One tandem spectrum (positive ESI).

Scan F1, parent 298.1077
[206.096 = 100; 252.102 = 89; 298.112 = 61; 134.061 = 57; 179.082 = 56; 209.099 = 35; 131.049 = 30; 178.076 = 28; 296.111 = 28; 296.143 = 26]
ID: Losses from the precursor: CH2O2 to 252.102. No confident formula. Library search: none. Retention 2.4 min.

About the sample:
Sample origin: Homo sapiens
Mass spectrometer: maXis
Study design: Fecal samples from a twin cohort were analysed by untargeted LC-MS to find non-invasive biomarkers of disease severity in non-alcoholic fatty liver disease. Healthy participants are compared with people with liver cirrhosis.
Extract: methanol-water (1:1)
Clinical group: healthy
Material: feces
Method: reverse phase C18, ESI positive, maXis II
Project: twin study
